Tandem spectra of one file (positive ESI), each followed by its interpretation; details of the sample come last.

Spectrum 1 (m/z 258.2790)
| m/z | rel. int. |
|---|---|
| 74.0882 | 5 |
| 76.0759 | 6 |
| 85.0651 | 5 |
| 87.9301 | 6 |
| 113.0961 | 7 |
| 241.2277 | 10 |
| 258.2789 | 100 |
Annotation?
Ion formula probably C16H36NO+. A better scan would help confirm this. Retention time: 267 s.

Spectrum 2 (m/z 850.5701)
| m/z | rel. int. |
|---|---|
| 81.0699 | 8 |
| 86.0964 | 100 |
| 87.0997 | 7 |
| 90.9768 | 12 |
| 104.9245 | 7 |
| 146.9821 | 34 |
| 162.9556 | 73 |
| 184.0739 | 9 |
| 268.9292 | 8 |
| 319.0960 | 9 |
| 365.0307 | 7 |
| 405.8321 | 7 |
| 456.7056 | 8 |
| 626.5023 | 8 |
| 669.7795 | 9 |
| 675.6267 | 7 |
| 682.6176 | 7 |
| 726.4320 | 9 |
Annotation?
Fragments with one fitting formula: 86.0964 C5H12N+, 81.0699 C6H9+. Retention time: 497 s.

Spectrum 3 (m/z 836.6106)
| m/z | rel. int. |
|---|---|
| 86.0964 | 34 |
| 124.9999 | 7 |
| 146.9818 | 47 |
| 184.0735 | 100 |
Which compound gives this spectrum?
Tentatively the lipid PC 40:6 (C48H84NO8P, [M+H]+). The selected precursor is its M+2 isotope peak. (p = 0.58). Retention time: 416 s.

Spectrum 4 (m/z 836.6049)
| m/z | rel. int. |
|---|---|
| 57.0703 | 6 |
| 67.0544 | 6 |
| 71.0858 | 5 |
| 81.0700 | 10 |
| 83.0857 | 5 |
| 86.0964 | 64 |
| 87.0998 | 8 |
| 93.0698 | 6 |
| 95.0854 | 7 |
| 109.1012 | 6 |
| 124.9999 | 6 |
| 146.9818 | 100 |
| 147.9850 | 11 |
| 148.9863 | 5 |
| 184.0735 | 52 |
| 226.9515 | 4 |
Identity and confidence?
Ion formula probably C48H85NO8P+. The selected precursor is its M+2 isotope peak. (p = 0.60). Retention time: 497 s.

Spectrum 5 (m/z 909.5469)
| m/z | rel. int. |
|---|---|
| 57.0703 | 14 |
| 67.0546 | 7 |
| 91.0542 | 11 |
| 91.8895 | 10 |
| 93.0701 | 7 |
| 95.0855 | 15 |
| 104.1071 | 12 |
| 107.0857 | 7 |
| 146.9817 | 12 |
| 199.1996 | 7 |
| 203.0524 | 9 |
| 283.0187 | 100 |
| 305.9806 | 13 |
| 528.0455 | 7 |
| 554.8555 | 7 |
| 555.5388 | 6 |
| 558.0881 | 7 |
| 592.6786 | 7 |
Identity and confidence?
Probably PI 38:4, C47H83O13P, as [M+Na]+. (p = 0.85). Retention time: 400 s.
Assigned peaks: 57.0703 C4H9+ | 67.0546 C5H7+ | 91.0542 C7H7+ | 93.0701 C7H9+ | 95.0855 C7H11+ | 107.0857 C8H11+ | 146.9817 C2H5NaO4P+ | 203.0524 C6H12NaO6+ | 283.0187 C6H13NaO9P+

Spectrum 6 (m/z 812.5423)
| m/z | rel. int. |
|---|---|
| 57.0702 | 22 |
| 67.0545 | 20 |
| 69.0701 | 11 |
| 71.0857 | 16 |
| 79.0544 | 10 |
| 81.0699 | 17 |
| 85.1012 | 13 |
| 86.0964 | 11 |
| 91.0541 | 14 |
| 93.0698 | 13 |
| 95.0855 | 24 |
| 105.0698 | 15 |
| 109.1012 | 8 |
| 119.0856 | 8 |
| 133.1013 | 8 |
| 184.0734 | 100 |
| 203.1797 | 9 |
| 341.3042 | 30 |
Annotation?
Probably PS 38:4, C44H78NO10P, as [M+H]+. (p = 0.88). Retention time: 301 s.
Assigned peaks: 57.0702 C4H9+ | 67.0545 C5H7+ | 69.0701 C5H9+ | 71.0857 C5H11+ | 79.0544 C6H7+ | 81.0699 C6H9+ | 85.1012 C6H13+ | 86.0964 C5H12N+ | 91.0541 C7H7+ | 93.0698 C7H9+ | 95.0855 C7H11+ | 105.0698 C8H9+ | 109.1012 C8H13+ | 119.0856 C9H11+ | 133.1013 C10H13+ | 184.0734 C5H15NO4P+ | 203.1797 C15H23+ | 341.3042 C21H41O3+

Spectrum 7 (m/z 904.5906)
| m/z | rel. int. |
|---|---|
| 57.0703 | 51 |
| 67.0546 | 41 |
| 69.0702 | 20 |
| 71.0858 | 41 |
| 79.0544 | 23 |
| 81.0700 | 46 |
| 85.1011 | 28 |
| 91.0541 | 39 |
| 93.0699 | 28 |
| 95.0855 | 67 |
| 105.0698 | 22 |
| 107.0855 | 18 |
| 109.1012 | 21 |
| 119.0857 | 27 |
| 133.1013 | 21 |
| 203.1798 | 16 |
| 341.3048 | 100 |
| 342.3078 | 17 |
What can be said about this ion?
Tentatively the lipid PI 38:4 (C47H83O13P, [M+NH4]+). (p = 0.60). Retention time: 398 s.
Assigned peaks: 57.0703 C4H9+ | 67.0546 C5H7+ | 69.0702 C5H9+ | 71.0858 C5H11+ | 79.0544 C6H7+ | 81.0700 C6H9+ | 85.1011 C6H13+ | 91.0541 C7H7+ | 93.0699 C7H9+ | 95.0855 C7H11+ | 105.0698 C8H9+ | 107.0855 C8H11+ | 109.1012 C8H13+ | 119.0857 C9H11+ | 133.1013 C10H13+ | 203.1798 C15H23+ | 341.3048 C21H41O3+

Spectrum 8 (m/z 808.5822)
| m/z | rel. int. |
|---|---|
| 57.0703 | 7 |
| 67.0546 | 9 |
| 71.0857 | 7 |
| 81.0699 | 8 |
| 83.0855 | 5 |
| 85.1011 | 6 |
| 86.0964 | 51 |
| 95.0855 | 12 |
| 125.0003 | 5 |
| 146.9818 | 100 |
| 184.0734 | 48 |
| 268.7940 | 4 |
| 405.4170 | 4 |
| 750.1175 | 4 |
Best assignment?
Likely formula C44H84NO8P ([M+Na]+, ion C44H84NNaO8P+). Class: Glycerophospholipids. (p = 0.81). Retention time: 361 s.
Assigned peaks: 57.0703 C4H9+ | 67.0546 C5H7+ | 71.0857 C5H11+ | 81.0699 C6H9+ | 83.0855 C6H11+ | 85.1011 C6H13+ | 86.0964 C5H12N+ | 95.0855 C7H11+ | 146.9818 C2H5NaO4P+

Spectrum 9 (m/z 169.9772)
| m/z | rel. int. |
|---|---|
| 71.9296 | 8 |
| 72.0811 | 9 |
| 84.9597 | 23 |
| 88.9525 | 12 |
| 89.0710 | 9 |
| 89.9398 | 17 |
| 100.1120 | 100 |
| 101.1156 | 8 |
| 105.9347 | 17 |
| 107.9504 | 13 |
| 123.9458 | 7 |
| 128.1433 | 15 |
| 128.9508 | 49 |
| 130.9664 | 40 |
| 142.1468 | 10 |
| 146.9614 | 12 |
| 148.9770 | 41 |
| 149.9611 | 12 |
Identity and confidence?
Reads as iron adduct ion (FeC4H6N2O2+). (p = 0.97). Retention time: 30 s.

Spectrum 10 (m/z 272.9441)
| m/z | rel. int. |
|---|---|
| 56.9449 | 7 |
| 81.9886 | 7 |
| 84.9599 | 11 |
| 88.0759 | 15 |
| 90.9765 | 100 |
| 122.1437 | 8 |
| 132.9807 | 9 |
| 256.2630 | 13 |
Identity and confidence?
Reads as inorganic or metal-containing ion. A better scan would help confirm this. (p = 0.74). Retention time: 339 s.

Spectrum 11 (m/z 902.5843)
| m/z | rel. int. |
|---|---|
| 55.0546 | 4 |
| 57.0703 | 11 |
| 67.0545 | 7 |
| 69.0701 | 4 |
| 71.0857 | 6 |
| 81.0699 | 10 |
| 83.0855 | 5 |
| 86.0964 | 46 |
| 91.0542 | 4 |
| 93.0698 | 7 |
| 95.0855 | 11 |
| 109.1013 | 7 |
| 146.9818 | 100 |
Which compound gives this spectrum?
Ion formula probably C49H86NNaO10P+. This ion alone may not settle the call. (p = 0.74). Retention time: 413 s.
Assigned peaks: 55.0546 C4H7+ | 57.0703 C4H9+ | 67.0545 C5H7+ | 69.0701 C5H9+ | 71.0857 C5H11+ | 81.0699 C6H9+ | 83.0855 C6H11+ | 86.0964 C5H12N+ | 91.0542 C7H7+ | 93.0698 C7H9+ | 95.0855 C7H11+ | 109.1013 C8H13+ | 146.9818 C2H5NaO4P+

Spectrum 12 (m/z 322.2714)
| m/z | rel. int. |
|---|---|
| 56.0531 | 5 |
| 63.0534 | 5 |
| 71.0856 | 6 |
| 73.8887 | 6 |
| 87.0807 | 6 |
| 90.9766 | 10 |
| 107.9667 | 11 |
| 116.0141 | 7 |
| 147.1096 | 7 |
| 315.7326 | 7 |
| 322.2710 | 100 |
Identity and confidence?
Composition C18H37NNaO2+; not identified further. This ion alone may not settle the call. Retention time: 328 s.

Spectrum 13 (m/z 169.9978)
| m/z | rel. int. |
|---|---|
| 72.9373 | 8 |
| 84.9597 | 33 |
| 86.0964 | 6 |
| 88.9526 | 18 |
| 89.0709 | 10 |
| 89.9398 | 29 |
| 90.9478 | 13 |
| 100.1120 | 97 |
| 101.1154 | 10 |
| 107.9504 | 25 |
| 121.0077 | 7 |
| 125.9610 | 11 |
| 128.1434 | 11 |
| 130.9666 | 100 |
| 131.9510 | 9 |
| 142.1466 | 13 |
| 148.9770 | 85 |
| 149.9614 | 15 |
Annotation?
Unassigned. Retention time: 588 s.

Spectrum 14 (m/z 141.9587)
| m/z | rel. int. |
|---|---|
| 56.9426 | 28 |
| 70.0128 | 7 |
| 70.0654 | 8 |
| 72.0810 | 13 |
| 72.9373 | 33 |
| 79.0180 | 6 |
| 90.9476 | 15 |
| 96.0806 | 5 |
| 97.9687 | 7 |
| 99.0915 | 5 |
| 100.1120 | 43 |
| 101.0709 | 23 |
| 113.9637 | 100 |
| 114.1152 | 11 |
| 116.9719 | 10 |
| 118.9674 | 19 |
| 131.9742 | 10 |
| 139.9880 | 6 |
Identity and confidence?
Reads as inorganic or metal-containing ion. A better scan would help confirm this. (p = 0.78). Retention time: 365 s.

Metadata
MS platform: Q Exactive
Run details: run type: blank
Title: Mice GI lumen contents
Keywords: Metabolomics, Mice, Mice GI contents
Repository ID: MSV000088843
